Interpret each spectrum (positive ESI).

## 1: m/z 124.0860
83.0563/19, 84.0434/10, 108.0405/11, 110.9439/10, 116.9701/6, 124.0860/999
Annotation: Ion formula C6H10N3+; adduct and structure open. This scan alone may not settle the call. RT 847 s.

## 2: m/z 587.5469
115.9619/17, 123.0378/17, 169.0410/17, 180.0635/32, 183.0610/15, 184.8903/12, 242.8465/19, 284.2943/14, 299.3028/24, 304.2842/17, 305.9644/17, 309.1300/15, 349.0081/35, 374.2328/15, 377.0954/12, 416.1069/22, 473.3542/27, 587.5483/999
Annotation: Tentative composition C36H72N2NaO2+. Another ion of the same compound would help confirm this. RT 786 s.

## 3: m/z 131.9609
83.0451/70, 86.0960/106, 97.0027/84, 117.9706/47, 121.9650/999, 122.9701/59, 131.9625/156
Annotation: Likely inorganic or metal-containing ion. This scan alone may not settle the call. Confidence 0.61. RT 826 s.

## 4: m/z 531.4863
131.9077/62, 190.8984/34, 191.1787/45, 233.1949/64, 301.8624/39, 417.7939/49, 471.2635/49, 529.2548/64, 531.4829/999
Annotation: Ion formula C32H64N2NaO2+; adduct and structure open. Another ion of the same compound would help confirm this. RT 800 s.

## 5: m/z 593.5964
232.1501/51, 242.8394/39, 248.0120/41, 283.2922/60, 309.3267/177 = C20H41N2+, 310.3070/870 = C20H40NO+, 311.3156/157, 312.3130/109, 327.3317/174, 329.1518/39, 403.7314/41, 421.0404/44, 424.7359/49, 434.9700/60, 590.2533/43, 590.3988/60, 591.4520/71, 593.5975/999 = C38H77N2O2+ precursor
Annotation: Tentatively CCCCCCCCCCCCCCCCCC(=O)NCCNC(=O)CCCCCCCCCCCCCCCCC or a related isomer (C38H76N2O2, [M+H]+). Confidence 0.50. RT 782 s.
Candidates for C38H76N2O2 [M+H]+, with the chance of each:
  50% CCCCCCCCCCCCCCCCCC(=O)NCCNC(=O)CCCCCCCCCCCCCCCCC
  5% CC(C)CCCCCCCCCCCCCCC(=O)NCCNC(=O)CCCCCCCCCCCCCCC(C)C
  45% other

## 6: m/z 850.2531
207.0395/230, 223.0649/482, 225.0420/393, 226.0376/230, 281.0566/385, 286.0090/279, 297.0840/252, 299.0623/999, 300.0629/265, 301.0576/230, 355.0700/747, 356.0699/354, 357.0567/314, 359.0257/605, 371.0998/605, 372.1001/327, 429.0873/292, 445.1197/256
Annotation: Likely siloxane background ion. Confidence 0.95. RT 804 s.

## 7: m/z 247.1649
90.9767/67, 123.0879/42, 124.0874/999 = C6H10N3+, 125.0839/77, 140.9906/62, 141.9796/72, 148.0971/62, 163.9891/50, 164.9902/117, 165.1069/50, 166.1155/67, 174.9781/75, 188.0112/92, 188.0809/45, 189.1177/77, 194.9997/45, 230.1390/50 = C12H16N5+ (loss of NH3), 231.1280/62
Annotation: Ion formula C12H19N6+; adduct and structure open. This scan alone may not settle the call. Confidence 0.96. RT 877 s.

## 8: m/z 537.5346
254.2432/31, 281.2954/145 = C18H37N2+, 282.2787/999 = C18H36NO+, 283.2816/206, 284.2860/34, 299.3044/178 = C18H39N2O+, 310.3064/39, 537.5366/569 = C34H69N2O2+ precursor
Annotation: Tentatively N-[2-(hexadecanoylamino)ethyl]hexadecanamide, CCCCCCCCCCCCCCCC(=O)NCCNC(=O)CCCCCCCCCCCCCCC or a related isomer (C34H68N2O2, [M+H]+). Confidence 0.68. RT 855 s.
Candidates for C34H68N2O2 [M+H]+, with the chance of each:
  68% N-[2-(hexadecanoylamino)ethyl]hexadecanamide, CCCCCCCCCCCCCCCC(=O)NCCNC(=O)CCCCCCCCCCCCCCC
  32% other

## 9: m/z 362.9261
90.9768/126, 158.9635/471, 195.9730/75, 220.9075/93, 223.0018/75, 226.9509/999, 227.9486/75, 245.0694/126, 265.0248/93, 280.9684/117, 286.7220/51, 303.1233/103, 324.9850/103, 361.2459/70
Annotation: Likely inorganic or metal-containing ion. Confidence 0.80. RT 877 s.

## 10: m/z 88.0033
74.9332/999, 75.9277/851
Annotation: Likely inorganic or metal-containing ion. This scan alone may not settle the call. Confidence 0.76. RT 880 s.

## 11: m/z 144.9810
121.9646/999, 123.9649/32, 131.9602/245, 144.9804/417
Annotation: Likely inorganic or metal-containing ion. Confidence 0.80. RT 789 s.

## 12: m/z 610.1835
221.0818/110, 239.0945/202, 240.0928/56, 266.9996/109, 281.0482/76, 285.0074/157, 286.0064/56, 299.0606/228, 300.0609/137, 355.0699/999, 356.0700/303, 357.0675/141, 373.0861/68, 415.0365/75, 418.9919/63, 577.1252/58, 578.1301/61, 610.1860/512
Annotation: Likely siloxane background ion. Confidence 0.95. RT 860 s.

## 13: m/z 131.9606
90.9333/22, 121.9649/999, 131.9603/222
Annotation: Likely inorganic or metal-containing ion. This scan alone may not settle the call. Confidence 0.75. RT 872 s.

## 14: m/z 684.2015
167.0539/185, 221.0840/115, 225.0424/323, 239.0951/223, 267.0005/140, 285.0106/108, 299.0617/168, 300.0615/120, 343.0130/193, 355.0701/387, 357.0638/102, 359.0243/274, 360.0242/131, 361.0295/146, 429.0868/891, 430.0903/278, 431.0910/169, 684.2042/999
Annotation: Likely siloxane background ion. This scan alone may not settle the call. Confidence 0.93. RT 820 s.

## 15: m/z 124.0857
82.8681/16, 83.0591/25 = C4H7N2+ (loss of C2H3N), 124.0852/999 = C6H10N3+ precursor
Annotation: Ion formula C6H10N3+; adduct and structure open. Likely class: Diazines. This scan alone may not settle the call. Confidence 0.94. RT 783 s.

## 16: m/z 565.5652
80.9473/37, 123.1181/45, 176.0428/37, 227.1074/38, 281.2909/150, 282.2769/999 = C18H36NO+, 283.2804/149, 299.3061/145 = C18H39N2O+, 300.3146/49, 309.3230/76 = C20H41N2+, 310.3098/782 = C20H40NO+, 311.3172/195, 327.3363/54 = C20H43N2O+, 328.3417/43, 382.1275/38, 519.1188/54, 534.4432/54, 565.5635/890 = C36H73N2O2+ precursor
Annotation: Likely N-[2-(hexadecanoylamino)ethyl]octadecanamide, CCCCCCCCCCCCCCCCCC(=O)NCCNC(=O)CCCCCCCCCCCCCCC or a close isomer (C36H72N2O2, [M+H]+). Confidence 0.71. RT 786 s.
Candidates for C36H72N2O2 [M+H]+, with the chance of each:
  71% N-[2-(hexadecanoylamino)ethyl]octadecanamide, CCCCCCCCCCCCCCCCCC(=O)NCCNC(=O)CCCCCCCCCCCCCCC
  29% other

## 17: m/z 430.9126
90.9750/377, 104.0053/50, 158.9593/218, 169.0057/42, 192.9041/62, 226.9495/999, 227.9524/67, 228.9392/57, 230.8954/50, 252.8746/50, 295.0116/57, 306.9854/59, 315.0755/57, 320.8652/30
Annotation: Likely inorganic or metal-containing ion. Confidence 0.80. RT 875 s.

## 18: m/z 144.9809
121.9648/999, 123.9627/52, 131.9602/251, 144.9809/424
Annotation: Likely inorganic or metal-containing ion. Confidence 0.80. RT 875 s.

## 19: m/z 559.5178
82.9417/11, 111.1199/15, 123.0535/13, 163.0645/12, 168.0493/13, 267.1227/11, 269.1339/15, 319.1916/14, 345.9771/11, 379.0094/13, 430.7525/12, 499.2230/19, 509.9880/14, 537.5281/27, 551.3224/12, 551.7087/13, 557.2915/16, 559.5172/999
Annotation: Ion formula C34H68N2NaO2+; adduct and structure open. Another ion of the same compound would help confirm this. RT 853 s.

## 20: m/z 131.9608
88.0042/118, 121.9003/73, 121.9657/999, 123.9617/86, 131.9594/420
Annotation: Likely inorganic or metal-containing ion. This scan alone may not settle the call. Confidence 0.60. RT 806 s.

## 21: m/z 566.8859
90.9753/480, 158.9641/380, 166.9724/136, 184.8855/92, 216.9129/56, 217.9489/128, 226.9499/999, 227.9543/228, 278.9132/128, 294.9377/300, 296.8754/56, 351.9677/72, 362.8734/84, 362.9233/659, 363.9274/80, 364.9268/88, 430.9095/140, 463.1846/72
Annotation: Likely inorganic or metal-containing ion. Confidence 0.80. RT 876 s.

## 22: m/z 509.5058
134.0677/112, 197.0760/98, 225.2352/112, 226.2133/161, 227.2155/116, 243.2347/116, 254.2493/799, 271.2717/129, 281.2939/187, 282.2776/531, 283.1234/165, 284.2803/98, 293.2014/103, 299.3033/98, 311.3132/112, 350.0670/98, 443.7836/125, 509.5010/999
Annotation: Ion formula C32H65N2O2+; adduct and structure open. This scan alone may not settle the call. RT 800 s.

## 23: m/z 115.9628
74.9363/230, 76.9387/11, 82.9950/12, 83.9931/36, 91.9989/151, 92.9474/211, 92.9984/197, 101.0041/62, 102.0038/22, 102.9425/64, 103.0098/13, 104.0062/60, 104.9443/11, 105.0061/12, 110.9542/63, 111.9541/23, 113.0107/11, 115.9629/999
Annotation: Likely inorganic or metal-containing ion. This scan alone may not settle the call. Confidence 0.77. RT 881 s.

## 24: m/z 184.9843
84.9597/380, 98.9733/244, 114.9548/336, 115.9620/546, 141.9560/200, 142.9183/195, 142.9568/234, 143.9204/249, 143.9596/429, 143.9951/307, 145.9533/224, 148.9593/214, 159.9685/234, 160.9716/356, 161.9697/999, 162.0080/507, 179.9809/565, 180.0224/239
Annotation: Likely inorganic or metal-containing ion. This scan alone may not settle the call. Confidence 0.78. RT 883 s.

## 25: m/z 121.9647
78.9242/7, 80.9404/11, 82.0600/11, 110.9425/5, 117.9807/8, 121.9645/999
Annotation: Likely inorganic or metal-containing ion. This scan alone may not settle the call. Confidence 0.66. RT 868 s.

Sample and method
Species: Citrus sinensis
Mass spectrometer: maXis 4G
Run details: material: leaf; strain: Valencia orange; extract: ethanol
Title: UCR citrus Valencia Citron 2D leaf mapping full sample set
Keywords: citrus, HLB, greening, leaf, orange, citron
